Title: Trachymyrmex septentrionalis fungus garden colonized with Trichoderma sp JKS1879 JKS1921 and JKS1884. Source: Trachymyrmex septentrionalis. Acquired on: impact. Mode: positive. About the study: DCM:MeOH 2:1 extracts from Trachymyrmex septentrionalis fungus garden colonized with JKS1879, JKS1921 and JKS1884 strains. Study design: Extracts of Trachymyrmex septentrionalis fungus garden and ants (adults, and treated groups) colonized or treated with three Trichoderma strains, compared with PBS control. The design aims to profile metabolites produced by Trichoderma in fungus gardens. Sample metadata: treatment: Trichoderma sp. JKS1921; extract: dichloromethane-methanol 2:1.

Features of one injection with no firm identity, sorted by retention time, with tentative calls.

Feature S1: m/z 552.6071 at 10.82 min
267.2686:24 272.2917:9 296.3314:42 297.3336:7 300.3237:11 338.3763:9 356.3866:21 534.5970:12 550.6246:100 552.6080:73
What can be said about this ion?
Best ion formula, uncertain: C37H78NO+.

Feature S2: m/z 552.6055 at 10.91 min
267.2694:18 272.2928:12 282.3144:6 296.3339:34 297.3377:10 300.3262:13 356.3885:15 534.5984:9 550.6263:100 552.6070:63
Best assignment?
Best ion formula, uncertain: C37H78NO+.

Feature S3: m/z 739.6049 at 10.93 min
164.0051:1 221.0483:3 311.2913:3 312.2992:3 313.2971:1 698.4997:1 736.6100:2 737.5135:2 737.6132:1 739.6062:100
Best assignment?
No confident match or formula.

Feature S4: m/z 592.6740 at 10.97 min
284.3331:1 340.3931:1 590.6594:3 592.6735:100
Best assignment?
Composition C41H86N+; not identified further.

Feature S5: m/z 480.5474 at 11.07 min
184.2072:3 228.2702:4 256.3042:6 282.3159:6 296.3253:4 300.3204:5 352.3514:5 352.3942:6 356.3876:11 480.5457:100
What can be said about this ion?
No confident match or formula.

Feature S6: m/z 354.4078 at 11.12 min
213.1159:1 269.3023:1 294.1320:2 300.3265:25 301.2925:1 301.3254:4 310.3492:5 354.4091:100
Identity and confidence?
Best ion formula, uncertain: C24H52N+. A better scan would help confirm this.

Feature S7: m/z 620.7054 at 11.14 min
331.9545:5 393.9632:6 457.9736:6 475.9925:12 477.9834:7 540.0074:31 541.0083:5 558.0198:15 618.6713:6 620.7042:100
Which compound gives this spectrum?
Likely inorganic or metal-containing ion. A better scan would help confirm this.

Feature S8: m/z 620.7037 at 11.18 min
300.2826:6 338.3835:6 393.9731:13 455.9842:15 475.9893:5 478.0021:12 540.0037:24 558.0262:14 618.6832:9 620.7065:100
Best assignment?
Likely inorganic or metal-containing ion. A better scan would help confirm this.

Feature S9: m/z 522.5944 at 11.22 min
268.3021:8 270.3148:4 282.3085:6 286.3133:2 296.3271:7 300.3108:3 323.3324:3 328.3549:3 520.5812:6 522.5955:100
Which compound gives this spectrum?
Best ion formula, uncertain: C36H76N+.

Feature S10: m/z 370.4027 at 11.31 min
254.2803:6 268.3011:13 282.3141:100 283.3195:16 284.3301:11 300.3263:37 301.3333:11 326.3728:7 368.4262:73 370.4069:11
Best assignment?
Best ion formula, uncertain: C24H52NO+. A better scan would help confirm this.

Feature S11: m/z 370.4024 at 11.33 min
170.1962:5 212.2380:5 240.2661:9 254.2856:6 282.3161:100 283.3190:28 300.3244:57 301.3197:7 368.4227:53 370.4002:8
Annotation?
Composition C24H52NO+; not identified further. A better scan would help confirm this.

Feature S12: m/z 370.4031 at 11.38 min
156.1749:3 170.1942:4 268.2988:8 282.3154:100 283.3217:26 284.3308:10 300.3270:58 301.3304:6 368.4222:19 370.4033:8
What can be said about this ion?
Best ion formula, uncertain: C24H52NO+. A better scan would help confirm this.
Peak assignments: 370.4033 C24H52NO+ (precursor); 300.3270 C19H42NO+ (loss of C5H10); 284.3308 C19H42N+ (loss of C5H10O); 282.3154 C19H40N+ (loss of C5H12O)

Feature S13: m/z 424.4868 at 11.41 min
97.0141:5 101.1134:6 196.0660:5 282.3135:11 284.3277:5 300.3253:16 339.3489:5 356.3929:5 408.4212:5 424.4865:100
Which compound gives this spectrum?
Best ion formula, uncertain: C29H62N+. A better scan would help confirm this.

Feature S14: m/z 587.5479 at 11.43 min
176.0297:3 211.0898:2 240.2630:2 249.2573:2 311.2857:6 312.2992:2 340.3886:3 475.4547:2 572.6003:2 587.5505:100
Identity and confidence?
Composition C36H72N2NaO2+; not identified further. Another ion of the same compound would help confirm this.

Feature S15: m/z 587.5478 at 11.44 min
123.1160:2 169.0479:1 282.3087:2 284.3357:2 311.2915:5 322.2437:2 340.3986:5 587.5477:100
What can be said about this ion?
Composition C36H72N2NaO2+; not identified further. Another ion of the same compound would help confirm this.

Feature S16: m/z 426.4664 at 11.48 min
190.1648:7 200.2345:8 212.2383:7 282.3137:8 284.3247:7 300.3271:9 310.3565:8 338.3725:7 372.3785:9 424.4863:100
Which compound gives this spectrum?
Best ion formula, uncertain: C28H60NO+. A better scan would help confirm this. Some main peaks are unassigned, so the spectrum may be mixed.

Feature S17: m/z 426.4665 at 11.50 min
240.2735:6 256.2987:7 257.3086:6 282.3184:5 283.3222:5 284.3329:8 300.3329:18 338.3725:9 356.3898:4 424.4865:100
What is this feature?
Best ion formula, uncertain: C28H60NO+. A better scan would help confirm this. Some main peaks are unassigned, so the spectrum may be mixed.

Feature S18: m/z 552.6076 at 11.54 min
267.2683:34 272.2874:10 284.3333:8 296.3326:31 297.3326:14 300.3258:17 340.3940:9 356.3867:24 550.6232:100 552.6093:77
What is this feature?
Best ion formula, uncertain: C37H78NO+.

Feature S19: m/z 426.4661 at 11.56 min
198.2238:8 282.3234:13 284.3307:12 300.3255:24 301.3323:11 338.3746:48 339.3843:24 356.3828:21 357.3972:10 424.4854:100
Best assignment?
Best ion formula, uncertain: C28H60NO+. A better scan would help confirm this. Some main peaks are unassigned, so the spectrum may be mixed.

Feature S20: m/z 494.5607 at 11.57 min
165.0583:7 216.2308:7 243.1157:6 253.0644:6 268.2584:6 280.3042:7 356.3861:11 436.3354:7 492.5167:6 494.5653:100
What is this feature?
Best ion formula, uncertain: C34H72N+. A better scan would help confirm this.

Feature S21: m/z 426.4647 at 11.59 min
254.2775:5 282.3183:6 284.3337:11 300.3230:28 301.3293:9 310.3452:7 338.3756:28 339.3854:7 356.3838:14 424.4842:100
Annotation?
Best ion formula, uncertain: C28H60NO+. A better scan would help confirm this. Some main peaks are unassigned, so the spectrum may be mixed.

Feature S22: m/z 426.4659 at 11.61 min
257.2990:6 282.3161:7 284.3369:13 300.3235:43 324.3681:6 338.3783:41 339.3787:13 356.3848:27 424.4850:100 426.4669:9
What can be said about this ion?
Best ion formula, uncertain: C28H60NO+. A better scan would help confirm this. Some main peaks are unassigned, so the spectrum may be mixed.

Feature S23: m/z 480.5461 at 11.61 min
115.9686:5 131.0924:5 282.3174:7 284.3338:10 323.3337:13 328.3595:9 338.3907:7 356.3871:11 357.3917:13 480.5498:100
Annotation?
Best ion formula, uncertain: C33H70N+. A better scan would help confirm this.

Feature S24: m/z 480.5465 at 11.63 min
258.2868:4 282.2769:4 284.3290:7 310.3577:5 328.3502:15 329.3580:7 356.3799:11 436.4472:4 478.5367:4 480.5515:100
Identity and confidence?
Best ion formula, uncertain: C33H70N+. A better scan would help confirm this.

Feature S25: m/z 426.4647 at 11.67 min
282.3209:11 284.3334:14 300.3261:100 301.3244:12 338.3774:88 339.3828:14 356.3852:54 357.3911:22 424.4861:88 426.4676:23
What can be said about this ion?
Best ion formula, uncertain: C28H60NO+. A better scan would help confirm this.
Peak assignments: 426.4676 C28H60NO+ (precursor); 338.3774 C23H48N+ (loss of C5H12O); 300.3261 C19H42NO+; 284.3334 C19H42N+

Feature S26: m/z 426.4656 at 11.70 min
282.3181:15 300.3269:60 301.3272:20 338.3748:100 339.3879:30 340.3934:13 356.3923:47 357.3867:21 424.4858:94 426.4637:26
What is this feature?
Best ion formula, uncertain: C28H60NO+. A better scan would help confirm this.

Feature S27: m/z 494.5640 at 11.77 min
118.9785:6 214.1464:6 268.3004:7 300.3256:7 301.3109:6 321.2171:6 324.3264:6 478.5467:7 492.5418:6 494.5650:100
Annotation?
Best ion formula, uncertain: C34H72N+.

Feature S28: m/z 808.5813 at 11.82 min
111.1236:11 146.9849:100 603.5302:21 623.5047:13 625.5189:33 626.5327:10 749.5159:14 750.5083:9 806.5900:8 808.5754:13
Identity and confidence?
A weak lead: PC 38:5, C46H82NO8P, [M+H]+.
Peak assignments: 750.5083 C42H73NO8P+ (loss of C4H10); 749.5159 C43H74O8P+ (loss of C3H9N); 146.9849 C4H4O4P+

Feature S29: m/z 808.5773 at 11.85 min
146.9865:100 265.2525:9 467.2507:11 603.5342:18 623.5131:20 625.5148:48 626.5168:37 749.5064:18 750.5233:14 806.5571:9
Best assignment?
Composition C44H84NNaO8P+; not identified further. Likely class: Glycerophospholipids.
Peak assignments: 750.5233 C41H76NaO8P+•

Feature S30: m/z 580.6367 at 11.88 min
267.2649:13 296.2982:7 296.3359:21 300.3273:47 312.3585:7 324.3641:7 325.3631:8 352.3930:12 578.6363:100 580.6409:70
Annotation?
Best ion formula, uncertain: C39H82NO+. A better scan would help confirm this.
